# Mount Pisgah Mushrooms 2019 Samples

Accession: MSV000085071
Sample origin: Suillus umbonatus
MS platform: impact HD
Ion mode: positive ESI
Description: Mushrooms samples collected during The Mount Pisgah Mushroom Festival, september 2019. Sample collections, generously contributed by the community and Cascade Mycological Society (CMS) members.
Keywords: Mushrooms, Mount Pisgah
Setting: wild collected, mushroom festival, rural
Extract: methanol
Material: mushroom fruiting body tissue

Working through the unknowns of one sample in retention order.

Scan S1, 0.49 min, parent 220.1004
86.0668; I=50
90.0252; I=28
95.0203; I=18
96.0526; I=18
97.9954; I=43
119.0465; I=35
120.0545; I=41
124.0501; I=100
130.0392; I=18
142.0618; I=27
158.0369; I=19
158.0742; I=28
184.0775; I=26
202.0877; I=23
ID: Formula: undetermined. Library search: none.

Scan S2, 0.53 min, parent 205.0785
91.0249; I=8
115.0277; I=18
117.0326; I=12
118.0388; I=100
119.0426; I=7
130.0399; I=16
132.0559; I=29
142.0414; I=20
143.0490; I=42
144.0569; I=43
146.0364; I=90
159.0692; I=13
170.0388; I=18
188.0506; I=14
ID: Mass differences fit NH3 to 188.0506. Formula: undetermined. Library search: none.

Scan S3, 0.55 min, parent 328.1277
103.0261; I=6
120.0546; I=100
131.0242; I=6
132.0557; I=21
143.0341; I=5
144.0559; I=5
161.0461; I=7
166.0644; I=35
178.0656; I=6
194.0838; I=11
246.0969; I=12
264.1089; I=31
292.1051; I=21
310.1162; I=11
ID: Mass differences fit H2O to 310.1162, 2 H2O to 292.1051. Candidate ion formulas, none certain: C15H19N3NaO4+ (84% of fragment height). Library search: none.

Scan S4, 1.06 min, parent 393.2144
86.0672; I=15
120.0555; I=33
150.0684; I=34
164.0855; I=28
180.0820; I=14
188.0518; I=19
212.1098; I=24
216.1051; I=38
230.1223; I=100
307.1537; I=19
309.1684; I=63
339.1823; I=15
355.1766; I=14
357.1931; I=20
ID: Mass differences fit 2 H2O to 357.1931, 3 H2O to 339.1823. By mass alone: 120.0555 C6H6N3+. Formula: undetermined. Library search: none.

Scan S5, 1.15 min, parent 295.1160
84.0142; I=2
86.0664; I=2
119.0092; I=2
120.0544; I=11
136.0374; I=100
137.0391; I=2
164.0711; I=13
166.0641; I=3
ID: Formula: undetermined. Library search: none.

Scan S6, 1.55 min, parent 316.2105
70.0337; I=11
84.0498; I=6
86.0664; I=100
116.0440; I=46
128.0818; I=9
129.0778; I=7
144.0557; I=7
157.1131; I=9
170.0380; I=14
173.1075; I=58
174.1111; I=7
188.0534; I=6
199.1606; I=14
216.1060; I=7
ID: By mass alone: 128.0818 C5H10N3O+. Formula: undetermined. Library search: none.

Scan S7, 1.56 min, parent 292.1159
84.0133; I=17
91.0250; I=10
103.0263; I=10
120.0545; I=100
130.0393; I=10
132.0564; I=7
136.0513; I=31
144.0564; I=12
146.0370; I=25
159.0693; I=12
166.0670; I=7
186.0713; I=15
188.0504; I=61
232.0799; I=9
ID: By mass alone: 130.0393 C7H4N3+. Formula: undetermined. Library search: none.

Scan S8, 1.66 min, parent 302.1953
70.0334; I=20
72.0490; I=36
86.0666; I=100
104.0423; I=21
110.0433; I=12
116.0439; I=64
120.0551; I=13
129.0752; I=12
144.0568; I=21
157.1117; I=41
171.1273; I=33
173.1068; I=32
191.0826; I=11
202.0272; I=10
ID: By mass alone: 173.1068 C11H13N2+, 120.0551 C6H6N3+. Formula: undetermined. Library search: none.

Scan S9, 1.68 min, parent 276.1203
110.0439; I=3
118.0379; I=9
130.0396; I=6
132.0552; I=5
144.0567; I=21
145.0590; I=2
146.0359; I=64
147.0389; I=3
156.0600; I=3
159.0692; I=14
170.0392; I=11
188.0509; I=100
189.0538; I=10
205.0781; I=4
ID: By mass alone: 132.0552 C7H6N3+, 130.0396 C7H4N3+. Formula: undetermined. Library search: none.

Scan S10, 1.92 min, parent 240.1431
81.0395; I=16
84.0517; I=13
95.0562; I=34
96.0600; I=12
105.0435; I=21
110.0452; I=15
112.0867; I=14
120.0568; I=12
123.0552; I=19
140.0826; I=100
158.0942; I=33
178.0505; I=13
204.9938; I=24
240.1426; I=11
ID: By mass alone: 112.0867 C5H10N3+. Formula: undetermined. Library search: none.

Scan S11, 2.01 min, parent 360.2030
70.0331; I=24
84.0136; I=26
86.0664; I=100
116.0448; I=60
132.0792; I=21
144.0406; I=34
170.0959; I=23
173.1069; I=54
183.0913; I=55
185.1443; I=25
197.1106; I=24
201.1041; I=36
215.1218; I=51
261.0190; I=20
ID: By mass alone: 173.1069 C11H13N2+, 170.0959 C12H12N+. Formula: undetermined. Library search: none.

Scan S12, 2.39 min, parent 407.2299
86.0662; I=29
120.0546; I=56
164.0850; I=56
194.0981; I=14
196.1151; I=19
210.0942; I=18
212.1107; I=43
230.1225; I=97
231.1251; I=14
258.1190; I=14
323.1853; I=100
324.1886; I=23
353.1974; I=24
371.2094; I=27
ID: Mass differences fit 2 H2O to 371.2094, 3 H2O to 353.1974. Formula: undetermined. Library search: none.

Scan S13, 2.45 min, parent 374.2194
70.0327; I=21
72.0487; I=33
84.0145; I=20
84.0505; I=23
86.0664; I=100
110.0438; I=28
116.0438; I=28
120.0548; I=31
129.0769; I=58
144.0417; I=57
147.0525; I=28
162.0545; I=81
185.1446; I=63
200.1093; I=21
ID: By mass alone: 120.0548 C6H6N3+. Formula: undetermined. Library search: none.

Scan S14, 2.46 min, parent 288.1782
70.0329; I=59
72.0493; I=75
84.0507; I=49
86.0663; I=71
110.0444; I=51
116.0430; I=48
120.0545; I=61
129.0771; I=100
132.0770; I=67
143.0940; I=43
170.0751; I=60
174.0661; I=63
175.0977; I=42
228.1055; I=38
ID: Formula: undetermined. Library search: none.

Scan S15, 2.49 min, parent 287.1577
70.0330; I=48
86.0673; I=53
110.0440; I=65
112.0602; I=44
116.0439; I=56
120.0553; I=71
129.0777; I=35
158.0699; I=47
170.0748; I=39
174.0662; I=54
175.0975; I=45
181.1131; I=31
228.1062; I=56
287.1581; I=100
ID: By mass alone: 120.0553 C6H6N3+. Formula: undetermined. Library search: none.

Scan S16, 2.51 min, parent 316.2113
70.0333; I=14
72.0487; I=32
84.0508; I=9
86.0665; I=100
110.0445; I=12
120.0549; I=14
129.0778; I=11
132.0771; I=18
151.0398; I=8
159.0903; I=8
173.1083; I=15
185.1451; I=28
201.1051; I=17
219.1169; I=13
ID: Best ion formula, uncertain: C16H30NO5+. This scan alone may not settle the call. Much of the strong signal is not assigned to this ion.

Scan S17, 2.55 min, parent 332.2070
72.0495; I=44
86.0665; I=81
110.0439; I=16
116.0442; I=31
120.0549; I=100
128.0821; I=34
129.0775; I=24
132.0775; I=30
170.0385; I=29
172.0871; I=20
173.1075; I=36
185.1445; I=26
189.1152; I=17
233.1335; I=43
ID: By mass alone: 173.1075 C11H13N2+, 120.0549 C6H6N3+. Formula: undetermined. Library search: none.

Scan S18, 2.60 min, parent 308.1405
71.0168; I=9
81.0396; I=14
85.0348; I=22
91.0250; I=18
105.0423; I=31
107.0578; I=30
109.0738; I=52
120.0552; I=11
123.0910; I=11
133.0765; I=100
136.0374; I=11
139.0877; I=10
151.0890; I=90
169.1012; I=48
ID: By mass alone: 169.1012 C13H13+, 133.0765 C8H9N2+, 123.0910 C7H11N2+, 120.0552 C6H6N3+. Formula: undetermined. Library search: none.

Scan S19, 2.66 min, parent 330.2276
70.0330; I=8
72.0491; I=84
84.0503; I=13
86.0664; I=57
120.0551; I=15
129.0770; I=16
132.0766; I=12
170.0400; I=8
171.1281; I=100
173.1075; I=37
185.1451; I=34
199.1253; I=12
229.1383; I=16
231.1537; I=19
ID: Best ion formula, uncertain: C17H32NO5+. This scan alone may not settle the call. Much of the strong signal is not assigned to this ion.

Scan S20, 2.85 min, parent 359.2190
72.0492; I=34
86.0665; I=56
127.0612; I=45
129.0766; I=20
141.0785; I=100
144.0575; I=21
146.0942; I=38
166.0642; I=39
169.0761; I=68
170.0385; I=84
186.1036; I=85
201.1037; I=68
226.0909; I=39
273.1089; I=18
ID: Formula: undetermined. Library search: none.

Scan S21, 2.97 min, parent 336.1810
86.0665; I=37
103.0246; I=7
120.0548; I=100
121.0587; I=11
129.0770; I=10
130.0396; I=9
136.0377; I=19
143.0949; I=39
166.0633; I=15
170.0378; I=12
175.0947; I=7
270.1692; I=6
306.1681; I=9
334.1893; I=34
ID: Best ion formula, uncertain: C18H26NO5+. This ion alone may not settle the call. Much of the strong signal is not assigned to this ion.

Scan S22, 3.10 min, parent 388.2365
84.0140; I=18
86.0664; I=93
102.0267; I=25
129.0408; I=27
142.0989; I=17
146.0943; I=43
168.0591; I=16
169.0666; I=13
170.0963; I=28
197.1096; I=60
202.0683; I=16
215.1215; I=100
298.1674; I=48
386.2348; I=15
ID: By mass alone: 170.0963 C12H12N+. Formula: undetermined. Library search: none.

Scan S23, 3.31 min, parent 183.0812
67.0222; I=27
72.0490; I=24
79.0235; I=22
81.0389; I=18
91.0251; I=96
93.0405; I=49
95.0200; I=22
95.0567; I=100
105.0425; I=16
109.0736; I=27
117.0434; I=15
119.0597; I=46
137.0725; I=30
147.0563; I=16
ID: Formula: undetermined. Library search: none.

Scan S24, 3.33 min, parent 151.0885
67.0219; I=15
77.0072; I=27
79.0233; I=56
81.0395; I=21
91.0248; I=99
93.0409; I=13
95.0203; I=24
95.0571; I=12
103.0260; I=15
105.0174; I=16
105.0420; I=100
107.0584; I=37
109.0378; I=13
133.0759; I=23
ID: Formula: undetermined. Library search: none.

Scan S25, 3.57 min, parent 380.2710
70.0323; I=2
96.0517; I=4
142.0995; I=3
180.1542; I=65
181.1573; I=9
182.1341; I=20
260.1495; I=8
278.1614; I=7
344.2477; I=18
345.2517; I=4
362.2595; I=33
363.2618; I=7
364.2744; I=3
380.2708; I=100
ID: Mass differences fit H2O to 362.2595, 2 H2O to 344.2477. Formula: undetermined. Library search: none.

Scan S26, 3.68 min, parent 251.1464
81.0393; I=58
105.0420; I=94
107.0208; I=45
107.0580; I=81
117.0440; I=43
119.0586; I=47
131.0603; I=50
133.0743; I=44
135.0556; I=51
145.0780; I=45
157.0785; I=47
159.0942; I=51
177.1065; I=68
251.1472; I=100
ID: Formula: undetermined. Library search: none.

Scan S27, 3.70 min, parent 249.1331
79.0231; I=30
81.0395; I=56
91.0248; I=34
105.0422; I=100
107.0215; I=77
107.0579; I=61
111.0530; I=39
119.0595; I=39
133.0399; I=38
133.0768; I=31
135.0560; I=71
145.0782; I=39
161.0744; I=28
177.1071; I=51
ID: By mass alone: 119.0595 C7H7N2+. Formula: undetermined. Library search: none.

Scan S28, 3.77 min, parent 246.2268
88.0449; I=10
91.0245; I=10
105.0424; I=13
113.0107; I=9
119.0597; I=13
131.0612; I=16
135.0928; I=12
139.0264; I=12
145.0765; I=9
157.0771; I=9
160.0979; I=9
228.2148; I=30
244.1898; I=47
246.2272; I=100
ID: Mass differences fit H2O to 228.2148. Formula: undetermined. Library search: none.

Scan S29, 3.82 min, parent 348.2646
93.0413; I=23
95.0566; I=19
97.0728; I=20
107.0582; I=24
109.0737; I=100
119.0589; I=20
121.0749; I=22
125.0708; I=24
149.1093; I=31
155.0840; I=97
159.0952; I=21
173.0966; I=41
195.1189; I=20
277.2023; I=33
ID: Formula: undetermined. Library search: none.
